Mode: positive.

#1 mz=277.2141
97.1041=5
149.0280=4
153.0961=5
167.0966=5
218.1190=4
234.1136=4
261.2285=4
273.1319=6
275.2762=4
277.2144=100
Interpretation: Ion formula probably C16H30NaO2+. This scan alone may not settle the call. Elutes at 7.2 min.

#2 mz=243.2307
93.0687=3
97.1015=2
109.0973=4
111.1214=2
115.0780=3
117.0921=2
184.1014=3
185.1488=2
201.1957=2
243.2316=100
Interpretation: The ion is C15H31O2+. This scan alone may not settle the call. Elutes at 7.3 min.

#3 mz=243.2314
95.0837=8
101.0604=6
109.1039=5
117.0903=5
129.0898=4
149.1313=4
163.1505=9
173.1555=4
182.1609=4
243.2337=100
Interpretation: Ion formula probably C15H31O2+. Elutes at 7.2 min.

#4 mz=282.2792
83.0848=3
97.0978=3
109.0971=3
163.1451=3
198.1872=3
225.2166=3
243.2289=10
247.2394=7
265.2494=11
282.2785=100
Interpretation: The ion is C18H36NO+. Elutes at 7.3 min.

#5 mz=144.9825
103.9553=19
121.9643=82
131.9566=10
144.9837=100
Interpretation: Ion formula probably C5H2N2NaS+. Some main peaks are unassigned, so the spectrum may be mixed. Elutes at 7.2 min.

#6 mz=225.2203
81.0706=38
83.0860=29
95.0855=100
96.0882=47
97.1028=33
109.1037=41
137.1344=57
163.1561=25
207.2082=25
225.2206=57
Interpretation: A weak lead: FOH 15:2, C15H28O, [M+H]+. Some main peaks are unassigned, so the spectrum may be mixed. Elutes at 7.3 min.

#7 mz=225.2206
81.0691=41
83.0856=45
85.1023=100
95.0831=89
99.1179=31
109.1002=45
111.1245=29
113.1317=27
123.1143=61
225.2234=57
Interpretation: By mass alone: 113.1317 C8H17+, 99.1179 C7H15+, 85.1023 C6H13+, 83.0856 C6H11+. No confident formula. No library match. Elutes at 7.4 min.

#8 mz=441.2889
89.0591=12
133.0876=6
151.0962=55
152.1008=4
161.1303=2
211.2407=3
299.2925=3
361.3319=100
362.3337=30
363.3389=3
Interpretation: Tentatively 2-[2-(2-pentadecoxyethoxy)ethoxy]ethyl hydrogen sulfate, CCCCCCCCCCCCCCCOCCOCCOCCOS(=O)(=O)O or a related isomer (C21H44O7S, [M+H]+). Class: Organic sulfuric acids and derivatives. Elutes at 7.2 min.
Peak formulas, by exact mass: 361.3319 = C21H45O4+ (SO3 lost); 151.0962 = C6H15O4+; 89.0591 = C4H9O2+
Candidates for C21H44O7S [M+H]+, with the chance of each: 2-[2-(2-pentadecoxyethoxy)ethoxy]ethyl hydrogen sulfate, CCCCCCCCCCCCCCCOCCOCCOCCOS(=O)(=O)O: 0.61; other: 0.39

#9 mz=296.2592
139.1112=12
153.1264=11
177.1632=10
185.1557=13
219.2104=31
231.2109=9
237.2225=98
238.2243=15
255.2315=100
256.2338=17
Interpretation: Ion formula probably C18H34NO2+. This ion alone may not settle the call. Elutes at 7.2 min.
Peak formulas, by exact mass: 255.2315 = C16H31O2+ (C2H3N lost); 237.2225 = C16H29O+ (C2H5NO lost); 231.2109 = C17H27+ (CH7NO2 lost); 219.2104 = C16H27+ (C2H7NO2 lost); 177.1632 = C13H21+; 153.1264 = C10H17O+; 139.1112 = C9H15O+

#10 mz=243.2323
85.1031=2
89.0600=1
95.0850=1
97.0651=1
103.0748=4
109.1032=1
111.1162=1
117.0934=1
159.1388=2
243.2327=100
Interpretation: Likely formula C15H30O2 ([M+H]+, ion C15H31O2+). Class: Fatty Acyls. Elutes at 7.3 min.
Peak formulas, by exact mass: 243.2327 = precursor; 159.1388 = C9H19O2+ (C6H12 lost); 111.1162 = C8H15+; 103.0748 = C5H11O2+; 97.0651 = C6H9O+; 95.0850 = C7H11+
Candidates for C15H30O2 [M+H]+, with the chance of each: Pentadecanoic acid, CCCCCCCCCCCCCCC(=O)O: 0.21; Methyl tetradecanoate, CCCCCCCCCCCCCC(=O)OC: 0.06; other: 0.73

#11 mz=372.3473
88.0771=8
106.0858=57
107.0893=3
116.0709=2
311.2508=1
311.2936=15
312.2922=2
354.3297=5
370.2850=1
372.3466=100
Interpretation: Likely formula C22H45NO3 ([M+H]+, ion C22H46NO3+). Class: Fatty Acyls. This scan alone may not settle the call. Elutes at 7.3 min.
Peak formulas, by exact mass: 372.3466 = precursor; 311.2936 = C20H39O2+ (C2H7NO lost); 106.0858 = C4H12NO2+
Candidates for C22H45NO3 [M+H]+, with the chance of each: N,N-bis(2-hydroxyethyl)octadecanamide, CCCCCCCCCCCCCCCCCC(=O)N(CCO)CCO: 0.39; other: 0.61

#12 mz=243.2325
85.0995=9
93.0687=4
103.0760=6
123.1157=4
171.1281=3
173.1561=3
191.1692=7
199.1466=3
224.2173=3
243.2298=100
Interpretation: Likely formula C15H30O2 ([M+H]+, ion C15H31O2+). Elutes at 7.3 min.

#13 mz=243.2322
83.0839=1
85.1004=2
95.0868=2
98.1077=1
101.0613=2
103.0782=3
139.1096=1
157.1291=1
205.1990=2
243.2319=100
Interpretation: Likely formula C15H30O2 ([M+H]+, ion C15H31O2+). Elutes at 7.4 min.

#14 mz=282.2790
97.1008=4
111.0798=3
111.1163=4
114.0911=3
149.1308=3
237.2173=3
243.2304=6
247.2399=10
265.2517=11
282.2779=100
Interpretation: A weak lead: FA 18:1 amide, C18H35NO, [M+H]+. Elutes at 7.3 min.
Peak formulas, by exact mass: 282.2779 = precursor; 265.2517 = C18H33O+ (NH3 lost); 247.2399 = C18H31+ (H2O + NH3 lost); 114.0911 = C6H12NO+; 111.1163 = C8H15+; 111.0798 = C7H11O+; 97.1008 = C7H13+

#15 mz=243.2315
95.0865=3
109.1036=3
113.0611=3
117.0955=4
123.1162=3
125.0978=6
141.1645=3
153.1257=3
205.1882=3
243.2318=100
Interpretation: Likely formula C15H30O2 ([M+H]+, ion C15H31O2+). Elutes at 7.3 min.

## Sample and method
Source: Homo sapiens
Instrument: maXis
Preparation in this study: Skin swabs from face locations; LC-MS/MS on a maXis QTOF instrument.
Material: facial skin swab
Treatment: Colgate facial cleanser
Time: day 14, 24 hours after use
Project: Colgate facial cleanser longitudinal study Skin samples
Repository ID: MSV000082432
